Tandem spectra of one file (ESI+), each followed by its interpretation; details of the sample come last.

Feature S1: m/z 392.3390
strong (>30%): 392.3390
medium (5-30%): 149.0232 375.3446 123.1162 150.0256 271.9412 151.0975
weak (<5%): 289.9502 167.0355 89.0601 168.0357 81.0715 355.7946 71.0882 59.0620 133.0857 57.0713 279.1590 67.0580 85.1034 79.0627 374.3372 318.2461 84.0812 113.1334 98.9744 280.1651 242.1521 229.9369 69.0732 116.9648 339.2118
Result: Low-mass fragments fit 89.0601 C4H9O2+, 81.0715 C6H9+, 59.0620 C2H7N2+, 57.0713 C4H9+. Elutes at 3.8 min.

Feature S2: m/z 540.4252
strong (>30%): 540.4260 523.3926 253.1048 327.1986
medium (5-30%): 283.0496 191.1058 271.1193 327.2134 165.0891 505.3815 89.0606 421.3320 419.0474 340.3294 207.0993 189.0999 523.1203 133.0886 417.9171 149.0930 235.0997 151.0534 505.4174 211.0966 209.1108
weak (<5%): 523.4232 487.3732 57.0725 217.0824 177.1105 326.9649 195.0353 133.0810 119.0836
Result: Tentative composition C31H58NO6+. This spectrum alone may not be enough to confirm it. Elutes at 4.0 min.

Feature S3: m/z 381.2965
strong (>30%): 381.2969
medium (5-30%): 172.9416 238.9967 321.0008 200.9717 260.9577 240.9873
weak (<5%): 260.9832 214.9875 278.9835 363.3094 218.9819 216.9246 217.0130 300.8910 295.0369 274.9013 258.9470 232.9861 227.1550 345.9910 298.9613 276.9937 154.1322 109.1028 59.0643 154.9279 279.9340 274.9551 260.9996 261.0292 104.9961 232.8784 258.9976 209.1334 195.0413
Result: Ion formula C21H42NaO4+; adduct and structure open. Another ion of the same compound would help confirm this. Elutes at 3.8 min.

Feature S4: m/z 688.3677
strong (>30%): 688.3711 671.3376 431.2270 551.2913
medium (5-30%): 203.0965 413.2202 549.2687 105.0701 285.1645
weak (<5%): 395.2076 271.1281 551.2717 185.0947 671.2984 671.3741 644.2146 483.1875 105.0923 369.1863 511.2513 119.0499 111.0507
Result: Low-mass fragments fit 105.0701 C8H9+. Candidate ion formulas, none certain: C32H59NNaO11S+ (score 0.24, explains 93%); C41H49F3N3O3+ (score 0.09, explains 93%). Elutes at 3.8 min.

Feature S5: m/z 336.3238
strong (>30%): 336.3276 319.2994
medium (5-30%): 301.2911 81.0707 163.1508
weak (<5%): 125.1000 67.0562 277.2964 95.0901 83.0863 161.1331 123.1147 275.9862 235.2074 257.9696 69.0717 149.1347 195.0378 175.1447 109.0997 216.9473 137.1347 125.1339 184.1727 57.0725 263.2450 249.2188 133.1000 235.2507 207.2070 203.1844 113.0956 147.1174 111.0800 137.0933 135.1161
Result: Tentative composition C22H42NO+. Elutes at 4.3 min.
Peak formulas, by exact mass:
m/z 336.3276 C22H42NO+ precursor
m/z 319.2994 C22H39O+ (NH3 lost)
m/z 301.2911 C22H37+ (H2O + NH3 lost)
m/z 235.2074 C16H27O+ (C6H15N lost)
m/z 161.1331 C12H17+ (C10H25NO lost)
m/z 125.1339 C9H17+
m/z 83.0863 C6H11+
m/z 81.0707 C6H9+

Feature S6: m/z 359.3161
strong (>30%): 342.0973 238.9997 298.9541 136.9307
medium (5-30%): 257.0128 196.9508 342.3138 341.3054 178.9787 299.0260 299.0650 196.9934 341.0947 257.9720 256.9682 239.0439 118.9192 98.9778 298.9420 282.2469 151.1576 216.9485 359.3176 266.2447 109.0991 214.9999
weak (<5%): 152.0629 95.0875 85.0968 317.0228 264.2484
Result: Ion formula C21H43O4+; adduct and structure open. A better scan would help confirm this. Some main peaks are unassigned, so the spectrum may be mixed. Elutes at 3.8 min.

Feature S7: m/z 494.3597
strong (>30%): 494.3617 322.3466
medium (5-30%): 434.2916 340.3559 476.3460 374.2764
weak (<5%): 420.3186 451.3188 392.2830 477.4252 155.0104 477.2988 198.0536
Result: Probably LPE O-20:1, C25H52NO6P, as [M+H]+. Elutes at 3.9 min.
Peak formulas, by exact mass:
m/z 494.3617 C25H53NO6P+ precursor
m/z 451.3188 C23H48O6P+ (C2H5N lost)
m/z 340.3559 C22H46NO+ (C3H7O5P lost)
m/z 322.3466 C22H44N+ (C3H9O6P lost)

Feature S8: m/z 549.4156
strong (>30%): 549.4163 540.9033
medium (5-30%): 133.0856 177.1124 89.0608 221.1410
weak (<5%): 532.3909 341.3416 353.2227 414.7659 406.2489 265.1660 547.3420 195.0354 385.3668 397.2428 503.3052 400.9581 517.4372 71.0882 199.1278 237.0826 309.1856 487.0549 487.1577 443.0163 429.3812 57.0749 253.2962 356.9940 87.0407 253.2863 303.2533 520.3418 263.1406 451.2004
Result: Losses from the precursor: NH3 to 532.3909. Low-mass fragments fit 89.0608 C4H9O2+. Elutes at 3.7 min.

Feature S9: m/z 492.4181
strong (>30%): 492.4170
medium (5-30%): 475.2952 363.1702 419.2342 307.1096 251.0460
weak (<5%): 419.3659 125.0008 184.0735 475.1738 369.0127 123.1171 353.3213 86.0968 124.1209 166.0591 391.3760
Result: Tentative composition C27H59NO4P+. Elutes at 4.3 min.

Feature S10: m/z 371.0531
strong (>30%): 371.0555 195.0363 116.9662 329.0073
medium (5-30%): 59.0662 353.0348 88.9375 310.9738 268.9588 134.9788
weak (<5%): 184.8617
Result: Likely metal adduct ion. Elutes at 4.4 min.

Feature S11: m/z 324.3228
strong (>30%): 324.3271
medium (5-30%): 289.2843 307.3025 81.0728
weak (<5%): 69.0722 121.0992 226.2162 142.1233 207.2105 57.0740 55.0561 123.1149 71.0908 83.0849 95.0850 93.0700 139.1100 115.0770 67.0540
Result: Ion formula C21H42NO+; adduct and structure open. A better scan would help confirm this. Elutes at 4.1 min.

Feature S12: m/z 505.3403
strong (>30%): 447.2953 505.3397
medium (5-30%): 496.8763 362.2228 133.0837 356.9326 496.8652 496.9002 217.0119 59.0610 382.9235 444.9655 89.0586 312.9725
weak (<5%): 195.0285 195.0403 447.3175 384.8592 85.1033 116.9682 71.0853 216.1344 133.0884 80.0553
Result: Low-mass fragments fit 89.0586 C4H9O2+, 59.0610 C2H7N2+. Elutes at 3.8 min.

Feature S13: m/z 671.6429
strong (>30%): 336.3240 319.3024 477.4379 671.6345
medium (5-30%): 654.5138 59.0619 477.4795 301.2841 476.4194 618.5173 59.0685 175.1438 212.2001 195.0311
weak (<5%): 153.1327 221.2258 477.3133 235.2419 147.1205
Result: A weak lead: FA 22:2 amide, C22H41NO, [2M+H]+. Another ion of the same compound would help confirm this. Elutes at 3.9 min.
Peak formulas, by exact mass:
m/z 477.4795 C31H61N2O+ (C13H22O lost)
m/z 336.3240 C22H42NO+
m/z 319.3024 C22H39O+
m/z 301.2841 C17H37N2O2+
m/z 212.2001 C13H26NO+
m/z 175.1438 C8H19N2O2+
m/z 59.0619 C2H7N2+

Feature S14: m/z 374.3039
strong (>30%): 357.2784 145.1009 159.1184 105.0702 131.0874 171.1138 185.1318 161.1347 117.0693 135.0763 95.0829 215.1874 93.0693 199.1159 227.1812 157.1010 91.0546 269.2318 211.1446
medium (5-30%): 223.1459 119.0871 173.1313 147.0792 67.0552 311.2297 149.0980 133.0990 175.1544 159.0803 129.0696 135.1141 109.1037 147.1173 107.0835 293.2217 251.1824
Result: Losses from the precursor: NH3 to 357.2784. Candidate ion formulas, none certain: C24H40NO2+ (score 0.80, explains 58%). Under C24H40NO2+: assigned ions: 357.2784 C24H37O2+, 227.1812 C17H23+, 185.1318 C14H17+, 159.1184 C12H15+, 159.0803 C11H11O+, 157.1010 C12H13+, 147.1173 C11H15+, 145.1009 C11H13+, 129.0696 C10H9+, 119.0871 C9H11+, 117.0693 C9H9+, 105.0702 C8H9+, 93.0693 C7H9+, 91.0546 C7H7+, 67.0552 C5H7+. Elutes at 4.4 min.

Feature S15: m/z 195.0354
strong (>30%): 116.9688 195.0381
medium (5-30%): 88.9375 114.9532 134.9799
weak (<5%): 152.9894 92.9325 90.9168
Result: Likely inorganic or metal-containing ion. Elutes at 4.4 min.

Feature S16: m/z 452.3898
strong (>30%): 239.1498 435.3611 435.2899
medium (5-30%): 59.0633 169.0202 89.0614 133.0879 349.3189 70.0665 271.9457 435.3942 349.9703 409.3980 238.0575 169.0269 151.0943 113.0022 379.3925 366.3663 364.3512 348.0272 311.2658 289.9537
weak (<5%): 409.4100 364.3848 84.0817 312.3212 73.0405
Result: Ion formula C24H54NO6+; adduct and structure open. A better scan would help confirm this. Elutes at 3.8 min.

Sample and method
Source: Mus musculus
This injection: health: control; genotype: db/m control; material: Sciatic Nerve; method: positive ion mode
Dataset: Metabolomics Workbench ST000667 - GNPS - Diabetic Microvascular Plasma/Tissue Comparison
